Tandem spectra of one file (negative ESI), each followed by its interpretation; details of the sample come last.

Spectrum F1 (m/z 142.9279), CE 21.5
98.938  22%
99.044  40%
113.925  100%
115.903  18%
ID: Reads as inorganic or metal-containing ion. Confidence 0.65. The spectrum may be mixed. It comes off at 25.0 min.

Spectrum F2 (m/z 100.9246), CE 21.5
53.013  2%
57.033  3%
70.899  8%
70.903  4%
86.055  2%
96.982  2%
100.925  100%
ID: Reads as inorganic or metal-containing ion. A better scan would help confirm this. Confidence 0.78. The spectrum may be mixed. It comes off at 25.0 min.

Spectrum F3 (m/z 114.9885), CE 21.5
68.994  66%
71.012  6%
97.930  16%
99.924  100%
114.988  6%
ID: Reads as inorganic or metal-containing ion. A better scan would help confirm this. Confidence 0.78. The spectrum may be mixed. It comes off at 25.0 min.

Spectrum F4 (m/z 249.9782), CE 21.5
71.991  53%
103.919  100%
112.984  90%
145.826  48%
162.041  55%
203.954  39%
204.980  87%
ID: Reads as inorganic or metal-containing ion. A better scan would help confirm this. Confidence 0.78. It comes off at 25.1 min.

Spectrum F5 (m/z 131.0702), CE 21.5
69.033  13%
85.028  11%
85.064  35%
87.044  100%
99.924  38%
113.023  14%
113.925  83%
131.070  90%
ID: Precursor loses CH2O2 to 85.064. The spectrum may be mixed. It comes off at 25.1 min.

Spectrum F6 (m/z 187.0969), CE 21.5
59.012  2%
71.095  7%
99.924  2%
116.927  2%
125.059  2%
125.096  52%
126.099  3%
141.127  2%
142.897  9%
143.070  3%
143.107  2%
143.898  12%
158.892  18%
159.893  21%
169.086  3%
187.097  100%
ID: Reads as inorganic or metal-containing ion. A better scan would help confirm this. Confidence 0.78. It comes off at 25.1 min.

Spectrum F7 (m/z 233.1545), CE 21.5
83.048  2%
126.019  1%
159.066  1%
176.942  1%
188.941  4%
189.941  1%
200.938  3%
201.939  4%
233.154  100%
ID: Reads as inorganic or metal-containing ion. A better scan would help confirm this. Confidence 0.78. It comes off at 25.1 min.

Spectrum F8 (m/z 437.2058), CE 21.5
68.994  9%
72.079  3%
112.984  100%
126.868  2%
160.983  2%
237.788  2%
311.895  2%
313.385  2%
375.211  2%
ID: Tentative composition C23H30N2NaO5-. Another ion of the same compound would help confirm this. It comes off at 25.1 min.

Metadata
Organism or sample type: Solanum lycopersicum
Acquired on: Thermo Q Exactive Plus Orbitrap
Run details: extract: isopropanol/chloroform/methanol lipid extraction; method: C30 reversed phase, negative mode; material: roots; treatment: hypoxia (48 h waterlogging); strain: Moneymaker; chromatography: Reversed phase; Thermo Accucore C30 (150 x 2.1mm,2.6um)
Project: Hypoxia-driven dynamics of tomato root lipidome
